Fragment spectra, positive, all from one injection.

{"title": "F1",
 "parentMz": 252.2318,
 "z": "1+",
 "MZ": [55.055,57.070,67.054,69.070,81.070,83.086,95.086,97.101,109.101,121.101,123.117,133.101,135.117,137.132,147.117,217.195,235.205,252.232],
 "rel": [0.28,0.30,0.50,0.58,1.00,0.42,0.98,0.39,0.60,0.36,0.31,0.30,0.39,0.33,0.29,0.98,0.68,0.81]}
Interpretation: A weak lead: FA 16:2 amide, C16H29NO, [M+H]+. RT = 6.6 min.
Fragment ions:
  m/z 55.055 C4H7+
  m/z 57.070 C4H9+
  m/z 67.054 C5H7+
  m/z 69.070 C5H9+
  m/z 81.070 C6H9+
  m/z 83.086 C6H11+
  m/z 95.086 C7H11+
  m/z 97.101 C7H13+
  m/z 109.101 C8H13+
  m/z 121.101 C9H13+
  m/z 123.117 C9H15+
  m/z 133.101 C10H13+
  m/z 135.117 C10H15+
  m/z 137.132 C10H17+
  m/z 217.195 C16H25+ (loss of H2O + NH3)
  m/z 235.205 C16H27O+ (loss of NH3)
  m/z 252.232 C16H30NO+ precursor

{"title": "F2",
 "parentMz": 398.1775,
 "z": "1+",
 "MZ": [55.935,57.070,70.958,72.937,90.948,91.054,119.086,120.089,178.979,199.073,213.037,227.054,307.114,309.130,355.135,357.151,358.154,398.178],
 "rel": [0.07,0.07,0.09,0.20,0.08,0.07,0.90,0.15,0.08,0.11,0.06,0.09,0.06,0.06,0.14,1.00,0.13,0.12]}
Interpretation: Reads as iron adduct ion (FeC16H38O5S+). RT = 6.6 min

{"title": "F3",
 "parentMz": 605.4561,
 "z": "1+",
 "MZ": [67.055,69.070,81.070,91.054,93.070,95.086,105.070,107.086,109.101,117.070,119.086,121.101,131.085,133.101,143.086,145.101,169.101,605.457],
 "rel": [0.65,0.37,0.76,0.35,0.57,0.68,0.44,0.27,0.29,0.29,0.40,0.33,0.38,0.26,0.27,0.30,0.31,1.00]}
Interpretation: Best ion formula, uncertain: C40H61O4+. RT = 6.6 min.
Fragment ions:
  m/z 67.055 C5H7+
  m/z 69.070 C5H9+
  m/z 81.070 C6H9+
  m/z 91.054 C7H7+
  m/z 93.070 C7H9+
  m/z 95.086 C7H11+
  m/z 105.070 C8H9+
  m/z 107.086 C8H11+
  m/z 109.101 C8H13+
  m/z 117.070 C9H9+
  m/z 119.086 C9H11+
  m/z 121.101 C9H13+
  m/z 131.085 C10H11+
  m/z 133.101 C10H13+
  m/z 143.086 C11H11+
  m/z 145.101 C11H13+
  m/z 169.101 C13H13+
  m/z 605.457 C40H61O4+ precursor

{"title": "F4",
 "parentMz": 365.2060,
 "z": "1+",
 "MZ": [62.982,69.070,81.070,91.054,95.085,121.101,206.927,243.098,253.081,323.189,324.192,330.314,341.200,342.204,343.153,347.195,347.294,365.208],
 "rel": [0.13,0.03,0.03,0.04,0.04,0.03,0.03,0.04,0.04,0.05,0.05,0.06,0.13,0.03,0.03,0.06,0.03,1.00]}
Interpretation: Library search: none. Formula: undetermined. Neutral losses: H2O to 347.195. By mass alone: 121.101 C9H13+, 95.085 C7H11+, 91.054 C7H7+, 81.070 C6H9+, 69.070 C5H9+. Often a marker: 91.054 (benzyl or tropylium); isomers are possible. RT = 6.6 min

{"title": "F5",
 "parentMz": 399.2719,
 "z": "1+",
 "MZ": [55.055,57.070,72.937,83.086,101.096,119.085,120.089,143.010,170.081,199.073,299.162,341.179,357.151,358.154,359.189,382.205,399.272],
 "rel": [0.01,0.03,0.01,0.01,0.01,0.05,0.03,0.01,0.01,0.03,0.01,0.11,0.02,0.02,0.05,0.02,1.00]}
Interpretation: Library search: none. Formula: undetermined. By mass alone: 170.081 C8H12NO3+, 119.085 C9H11+, 101.096 C6H13O+, 83.086 C6H11+, 57.070 C4H9+, 55.055 C4H7+. RT = 6.6 min

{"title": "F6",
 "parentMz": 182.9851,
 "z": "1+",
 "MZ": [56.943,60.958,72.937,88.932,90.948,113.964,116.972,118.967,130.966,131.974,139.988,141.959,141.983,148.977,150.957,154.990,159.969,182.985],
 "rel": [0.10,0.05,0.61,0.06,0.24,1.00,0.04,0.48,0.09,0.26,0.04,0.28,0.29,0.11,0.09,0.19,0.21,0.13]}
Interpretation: Reads as inorganic or metal-containing ion. RT = 6.6 min

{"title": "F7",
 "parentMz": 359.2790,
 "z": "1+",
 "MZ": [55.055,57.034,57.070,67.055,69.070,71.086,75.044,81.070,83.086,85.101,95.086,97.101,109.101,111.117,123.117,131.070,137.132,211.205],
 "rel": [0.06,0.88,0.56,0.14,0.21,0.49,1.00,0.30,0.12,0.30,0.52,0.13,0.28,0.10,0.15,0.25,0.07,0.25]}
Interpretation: Composition C20H39O5+; not identified further. RT = 6.7 min.
Fragment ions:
  m/z 55.055 C4H7+
  m/z 57.034 C3H5O+
  m/z 57.070 C4H9+
  m/z 67.055 C5H7+
  m/z 69.070 C5H9+
  m/z 71.086 C5H11+
  m/z 75.044 C3H7O2+
  m/z 81.070 C6H9+
  m/z 83.086 C6H11+
  m/z 85.101 C6H13+
  m/z 95.086 C7H11+
  m/z 97.101 C7H13+
  m/z 109.101 C8H13+
  m/z 111.117 C8H15+
  m/z 123.117 C9H15+
  m/z 131.070 C6H11O3+
  m/z 137.132 C10H17+
  m/z 211.205 C14H27O+
Structure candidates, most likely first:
  [3-(2,3-dihydroxypropoxy)-2-hydroxypropyl] tetradecanoate, CCCCCCCCCCCCCC(=O)OCC(O)COCC(O)CO as [M+H-H2O]+ (0.27)
  CCCCCCCCCCCCCC(=O)OC(CO)COCC(O)CO as [M+H-H2O]+ (0.06)
  2,3-dihydroxypropyl 2-tetradecyloxirane-2-carboxylate, CCCCCCCCCCCCCCC1(C(=O)OCC(O)CO)CO1 as [M+H]+ (0.04)
  not listed (0.63)

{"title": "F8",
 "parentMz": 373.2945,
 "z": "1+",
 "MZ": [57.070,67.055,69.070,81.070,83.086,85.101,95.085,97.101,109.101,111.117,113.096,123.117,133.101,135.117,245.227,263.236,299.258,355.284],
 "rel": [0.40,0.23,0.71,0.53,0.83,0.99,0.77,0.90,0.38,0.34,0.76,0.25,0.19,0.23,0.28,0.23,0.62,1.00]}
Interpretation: Ion C21H41O5+, likely [M+H]+ of C21H40O5; structure open. RT = 6.7 min.
Fragment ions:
  m/z 57.070 C4H9+
  m/z 67.055 C5H7+
  m/z 69.070 C5H9+
  m/z 81.070 C6H9+
  m/z 83.086 C6H11+
  m/z 85.101 C6H13+
  m/z 95.085 C7H11+
  m/z 97.101 C7H13+
  m/z 109.101 C8H13+
  m/z 111.117 C8H15+
  m/z 113.096 C7H13O+
  m/z 123.117 C9H15+
  m/z 133.101 C10H13+
  m/z 135.117 C10H15+
  m/z 245.227 C18H29+
  m/z 263.236 C18H31O+
  m/z 299.258 C18H35O3+ (loss of C3H6O2)
  m/z 355.284 C21H39O4+ (loss of H2O)

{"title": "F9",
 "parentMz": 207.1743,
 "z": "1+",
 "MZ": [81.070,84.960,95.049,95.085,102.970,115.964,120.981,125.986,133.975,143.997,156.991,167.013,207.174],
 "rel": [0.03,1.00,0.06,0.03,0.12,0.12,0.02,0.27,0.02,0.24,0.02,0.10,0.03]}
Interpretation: Best ion formula, uncertain: C14H23O+. A better scan would help confirm this. Much of the strong signal is not assigned to this ion. RT = 6.7 min

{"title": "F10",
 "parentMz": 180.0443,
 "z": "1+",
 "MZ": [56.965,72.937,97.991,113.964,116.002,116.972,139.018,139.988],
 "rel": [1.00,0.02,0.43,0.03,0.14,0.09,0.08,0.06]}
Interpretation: Reads as calcium adduct ion (CaC6H10N3O+). RT = 6.7 min

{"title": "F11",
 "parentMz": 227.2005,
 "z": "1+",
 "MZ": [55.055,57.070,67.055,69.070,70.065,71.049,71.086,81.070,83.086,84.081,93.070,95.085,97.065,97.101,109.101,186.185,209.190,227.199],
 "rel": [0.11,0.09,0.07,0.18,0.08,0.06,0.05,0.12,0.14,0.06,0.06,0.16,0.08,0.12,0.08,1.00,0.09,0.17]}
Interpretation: Ion C14H27O2+, likely [M+H]+ of C14H26O2; structure open. RT = 6.7 min

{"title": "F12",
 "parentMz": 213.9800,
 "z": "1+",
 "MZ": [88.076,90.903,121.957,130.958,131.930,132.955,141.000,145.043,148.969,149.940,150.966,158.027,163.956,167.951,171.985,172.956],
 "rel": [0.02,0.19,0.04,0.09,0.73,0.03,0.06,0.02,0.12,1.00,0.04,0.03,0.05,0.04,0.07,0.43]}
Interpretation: Reads as inorganic or metal-containing ion. RT = 6.7 min

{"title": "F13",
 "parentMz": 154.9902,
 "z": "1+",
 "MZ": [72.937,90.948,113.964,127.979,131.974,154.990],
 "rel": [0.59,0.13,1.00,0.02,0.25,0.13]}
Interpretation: Reads as inorganic or metal-containing ion. RT = 6.7 min

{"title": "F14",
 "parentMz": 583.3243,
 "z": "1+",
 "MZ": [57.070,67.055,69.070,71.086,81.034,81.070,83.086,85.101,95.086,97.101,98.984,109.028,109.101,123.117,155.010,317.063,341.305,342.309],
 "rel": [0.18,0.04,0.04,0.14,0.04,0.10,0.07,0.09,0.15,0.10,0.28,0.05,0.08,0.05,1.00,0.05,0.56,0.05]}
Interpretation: Probably LPI 18:0, C27H53O12P, as [M+H-H2O]+. RT = 6.8 min.
Fragment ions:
  m/z 57.070 C4H9+
  m/z 67.055 C5H7+
  m/z 69.070 C5H9+
  m/z 71.086 C5H11+
  m/z 81.070 C6H9+
  m/z 83.086 C6H11+
  m/z 85.101 C6H13+
  m/z 95.086 C7H11+
  m/z 97.101 C7H13+
  m/z 98.984 H4O4P+
  m/z 109.028 C6H5O2+
  m/z 109.101 C8H13+
  m/z 123.117 C9H15+
  m/z 155.010 C3H8O5P+
  m/z 317.063 C9H18O10P+
  m/z 341.305 C21H41O3+

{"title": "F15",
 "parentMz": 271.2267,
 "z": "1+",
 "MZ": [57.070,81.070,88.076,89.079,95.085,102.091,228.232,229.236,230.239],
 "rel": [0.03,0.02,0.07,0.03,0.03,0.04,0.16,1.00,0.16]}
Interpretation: Composition C16H31O3+; not identified further. A better scan would help confirm this. Much of the strong signal is not assigned to this ion. RT = 6.8 min

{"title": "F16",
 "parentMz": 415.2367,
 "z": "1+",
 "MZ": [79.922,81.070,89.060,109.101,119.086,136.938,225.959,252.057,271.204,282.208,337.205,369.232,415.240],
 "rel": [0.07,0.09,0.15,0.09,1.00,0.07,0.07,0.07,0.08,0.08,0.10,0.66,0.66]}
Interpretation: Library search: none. Formula candidates: C27H31N2O2+ 0.51; C19H35N4O4S+ 0.17. If right, neutral C27H30N2O2, [M+H]+. Under C27H31N2O2+: peaks explained: 369.232 C26H29N2+, 119.086 C9H11+, 109.101 C8H13+, 81.070 C6H9+. Neutral losses: CH2O2 to 369.232. RT = 6.8 min

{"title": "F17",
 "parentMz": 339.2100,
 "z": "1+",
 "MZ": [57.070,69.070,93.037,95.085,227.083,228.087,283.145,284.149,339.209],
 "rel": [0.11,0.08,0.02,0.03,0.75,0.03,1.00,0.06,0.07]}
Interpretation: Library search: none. Formula: undetermined. By mass alone: 69.070 C5H9+, 57.070 C4H9+. RT = 6.8 min

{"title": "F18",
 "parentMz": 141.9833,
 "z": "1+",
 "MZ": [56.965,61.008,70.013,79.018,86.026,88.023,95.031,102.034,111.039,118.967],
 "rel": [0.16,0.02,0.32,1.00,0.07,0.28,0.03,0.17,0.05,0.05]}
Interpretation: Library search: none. Formula: undetermined. By mass alone: 79.018 C5H3O+. RT = 6.8 min

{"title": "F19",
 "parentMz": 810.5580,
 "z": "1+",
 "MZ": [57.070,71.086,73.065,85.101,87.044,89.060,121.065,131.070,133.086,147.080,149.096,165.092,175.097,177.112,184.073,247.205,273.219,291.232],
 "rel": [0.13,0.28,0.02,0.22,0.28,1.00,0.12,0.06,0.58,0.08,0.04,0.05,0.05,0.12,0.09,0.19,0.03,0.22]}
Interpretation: Tentatively CCCCCCCCCc1ccc(OCCOCCOCCOCCOCCOCCOCCOCCOCCOCCOCCOCCOCCO)cc1 or a related isomer (C41H76O14, [M+NH4]+). RT = 6.8 min.
Fragment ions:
  m/z 57.070 C4H9+
  m/z 71.086 C5H11+
  m/z 85.101 C6H13+
  m/z 87.044 C4H7O2+
  m/z 89.060 C4H9O2+
  m/z 121.065 C8H9O+
  m/z 131.070 C6H11O3+
  m/z 133.086 C6H13O3+
  m/z 147.080 C10H11O+
  m/z 149.096 C10H13O+
  m/z 165.092 C10H13O2+
  m/z 175.097 C8H15O4+
  m/z 177.112 C8H17O4+
  m/z 247.205 C17H27O+
  m/z 291.232 C19H31O2+
Structure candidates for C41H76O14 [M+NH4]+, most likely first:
  CCCCCCCCCc1ccc(OCCOCCOCCOCCOCCOCCOCCOCCOCCOCCOCCOCCOCCO)cc1 (0.23)
  CCCCCCC(C)(C)c1ccc(OCCOCCOCCOCCOCCOCCOCCOCCOCCOCCOCCOCCOCCO)cc1 (0.05)
  CCC(C)CCC(CC)c1ccc(OCCOCCOCCOCCOCCOCCOCCOCCOCCOCCOCCOCCOCCO)cc1 (0.05)
  CCCCCC(C)(CC)c1ccc(OCCOCCOCCOCCOCCOCCOCCOCCOCCOCCOCCOCCOCCO)cc1 (0.03)
  not listed (0.64)

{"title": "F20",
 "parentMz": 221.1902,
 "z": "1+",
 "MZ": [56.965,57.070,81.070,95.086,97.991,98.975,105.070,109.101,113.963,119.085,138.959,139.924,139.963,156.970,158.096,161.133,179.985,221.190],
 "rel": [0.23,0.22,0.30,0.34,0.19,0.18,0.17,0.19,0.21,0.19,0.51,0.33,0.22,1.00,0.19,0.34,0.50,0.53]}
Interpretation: Ion C15H25O+, likely [M+H]+ of C15H24O; structure open. Much of the strong signal is not assigned to this ion. RT = 6.8 min

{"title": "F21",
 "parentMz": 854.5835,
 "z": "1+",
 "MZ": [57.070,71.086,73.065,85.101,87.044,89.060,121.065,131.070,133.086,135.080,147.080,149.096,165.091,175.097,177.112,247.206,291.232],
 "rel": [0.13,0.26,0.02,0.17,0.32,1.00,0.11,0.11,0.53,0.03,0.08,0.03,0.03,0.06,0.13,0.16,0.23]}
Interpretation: Tentatively CCCCCCCCCc1ccc(OCCOCCOCCOCCOCCOCCOCCOCCOCCOCCOCCOCCOCCOCCO)cc1 or a related isomer (C43H80O15, [M+NH4]+). RT = 6.8 min.
Fragment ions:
  m/z 57.070 C4H9+
  m/z 71.086 C5H11+
  m/z 85.101 C6H13+
  m/z 87.044 C4H7O2+
  m/z 89.060 C4H9O2+
  m/z 121.065 C8H9O+
  m/z 131.070 C6H11O3+
  m/z 133.086 C6H13O3+
  m/z 147.080 C10H11O+
  m/z 175.097 C8H15O4+
  m/z 177.112 C8H17O4+
  m/z 247.206 C17H27O+
  m/z 291.232 C19H31O2+
Structure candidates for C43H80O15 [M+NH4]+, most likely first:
  CCCCCCCCCc1ccc(OCCOCCOCCOCCOCCOCCOCCOCCOCCOCCOCCOCCOCCOCCO)cc1 (0.33)
  CCC(C)CCC(CC)c1ccc(OCCOCCOCCOCCOCCOCCOCCOCCOCCOCCOCCOCCOCCOCCO)cc1 (0.06)
  CCCCCCC(C)(C)c1ccc(OCCOCCOCCOCCOCCOCCOCCOCCOCCOCCOCCOCCOCCOCCO)cc1 (0.04)
  not listed (0.57)

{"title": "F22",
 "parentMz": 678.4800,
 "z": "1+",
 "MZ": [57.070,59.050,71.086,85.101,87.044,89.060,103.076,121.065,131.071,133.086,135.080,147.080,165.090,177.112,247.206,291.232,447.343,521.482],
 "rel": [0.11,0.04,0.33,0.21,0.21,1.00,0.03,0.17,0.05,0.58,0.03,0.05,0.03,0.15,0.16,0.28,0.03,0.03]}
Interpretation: Tentatively CC(C)CCCCCCc1ccc(OCCOCCOCCOCCOCCOCCOCCOCCOCCOCCO)cc1 or a related isomer (C35H64O11, [M+NH4]+). RT = 6.8 min.
Fragment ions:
  m/z 57.070 C4H9+
  m/z 59.050 C3H7O+
  m/z 71.086 C5H11+
  m/z 85.101 C6H13+
  m/z 87.044 C4H7O2+
  m/z 89.060 C4H9O2+
  m/z 121.065 C8H9O+
  m/z 131.071 C6H11O3+
  m/z 133.086 C6H13O3+
  m/z 147.080 C10H11O+
  m/z 177.112 C8H17O4+
  m/z 247.206 C17H27O+
  m/z 291.232 C19H31O2+
Structure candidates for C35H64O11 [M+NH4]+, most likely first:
  CCCCCCCCCc1ccc(OCCOCCOCCOCCOCCOCCOCCOCCOCCOCCO)cc1 (0.29)
  CCCCCCC(C)(C)c1ccc(OCCOCCOCCOCCOCCOCCOCCOCCOCCOCCO)cc1 (0.14)
  CC(C)C(C)CC(C)(C)c1ccc(OCCOCCOCCOCCOCCOCCOCCOCCOCCOCCO)cc1 (0.06)
  CC(C)CCCCCCc1ccc(OCCOCCOCCOCCOCCOCCOCCOCCOCCOCCO)cc1 (0.03)
  not listed (0.48)

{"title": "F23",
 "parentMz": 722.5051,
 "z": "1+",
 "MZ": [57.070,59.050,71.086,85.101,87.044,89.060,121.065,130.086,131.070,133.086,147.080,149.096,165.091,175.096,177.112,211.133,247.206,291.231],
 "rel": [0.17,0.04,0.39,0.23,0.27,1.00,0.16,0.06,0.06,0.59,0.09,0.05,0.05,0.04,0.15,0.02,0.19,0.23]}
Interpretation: Tentatively CCCCCCCCCc1ccc(OCCOCCOCCOCCOCCOCCOCCOCCOCCOCCOCCO)cc1 or a related isomer (C37H68O12, [M+NH4]+). Class: Phenol ethers. RT = 6.8 min.
Fragment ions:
  m/z 57.070 C4H9+
  m/z 71.086 C5H11+
  m/z 85.101 C6H13+
  m/z 87.044 C4H7O2+
  m/z 89.060 C4H9O2+
  m/z 121.065 C8H9O+
  m/z 131.070 C6H11O3+
  m/z 133.086 C6H13O3+
  m/z 147.080 C10H11O+
  m/z 149.096 C10H13O+
  m/z 165.091 C10H13O2+
  m/z 175.096 C8H15O4+
  m/z 177.112 C8H17O4+
  m/z 247.206 C17H27O+
  m/z 291.231 C19H31O2+
Structure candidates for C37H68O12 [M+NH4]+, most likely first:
  CCCCCCCCCc1ccc(OCCOCCOCCOCCOCCOCCOCCOCCOCCOCCOCCO)cc1 (0.37)
  CCCCCCC(C)(C)c1ccc(OCCOCCOCCOCCOCCOCCOCCOCCOCCOCCOCCO)cc1 (0.11)
  CCC(C)CCC(CC)c1ccc(OCCOCCOCCOCCOCCOCCOCCOCCOCCOCCOCCO)cc1 (0.06)
  not listed (0.46)

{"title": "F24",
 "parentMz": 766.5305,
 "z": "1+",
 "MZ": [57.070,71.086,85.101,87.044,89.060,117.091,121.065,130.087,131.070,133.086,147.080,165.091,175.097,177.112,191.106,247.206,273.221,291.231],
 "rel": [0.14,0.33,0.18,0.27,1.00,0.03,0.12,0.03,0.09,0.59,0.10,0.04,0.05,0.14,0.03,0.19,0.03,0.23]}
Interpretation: Tentatively CCCCCCCCCc1ccc(OCCOCCOCCOCCOCCOCCOCCOCCOCCOCCOCCOCCO)cc1 or a related isomer (C39H72O13, [M+NH4]+). RT = 6.8 min.
Fragment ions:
  m/z 57.070 C4H9+
  m/z 71.086 C5H11+
  m/z 85.101 C6H13+
  m/z 87.044 C4H7O2+
  m/z 89.060 C4H9O2+
  m/z 121.065 C8H9O+
  m/z 131.070 C6H11O3+
  m/z 133.086 C6H13O3+
  m/z 147.080 C10H11O+
  m/z 165.091 C10H13O2+
  m/z 175.097 C8H15O4+
  m/z 177.112 C8H17O4+
  m/z 247.206 C17H27O+
  m/z 291.231 C19H31O2+
Structure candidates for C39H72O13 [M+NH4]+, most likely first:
  CCCCCCCCCc1ccc(OCCOCCOCCOCCOCCOCCOCCOCCOCCOCCOCCOCCO)cc1 (0.33)
  CCCCCCC(C)(C)c1ccc(OCCOCCOCCOCCOCCOCCOCCOCCOCCOCCOCCOCCO)cc1 (0.04)
  not listed (0.63)

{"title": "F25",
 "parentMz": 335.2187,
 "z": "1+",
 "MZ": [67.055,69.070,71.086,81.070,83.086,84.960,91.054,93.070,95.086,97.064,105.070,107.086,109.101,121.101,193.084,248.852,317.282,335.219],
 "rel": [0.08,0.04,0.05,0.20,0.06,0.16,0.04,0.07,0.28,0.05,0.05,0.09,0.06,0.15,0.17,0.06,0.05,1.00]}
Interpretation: Ion C18H32NaO4+, likely [M+Na]+ of C18H32O4; structure open. RT = 6.9 min.
Fragment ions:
  m/z 67.055 C5H7+
  m/z 69.070 C5H9+
  m/z 71.086 C5H11+
  m/z 81.070 C6H9+
  m/z 83.086 C6H11+
  m/z 91.054 C7H7+
  m/z 93.070 C7H9+
  m/z 95.086 C7H11+
  m/z 97.064 C6H9O+
  m/z 105.070 C8H9+
  m/z 107.086 C8H11+
  m/z 109.101 C8H13+
  m/z 121.101 C9H13+
  m/z 193.084 C9H14NaO3+
  m/z 335.219 C18H32NaO4+ precursor

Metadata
Species: Mus musculus
Instrument: Q Exactive
Extract: methanol-water (4:1)
Health: healthy
Method: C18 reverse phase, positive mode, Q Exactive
Treatment: control (no sleep deprivation)
Strain: C57BL/6N
Material: serum
Project: ONR Primary - plasma
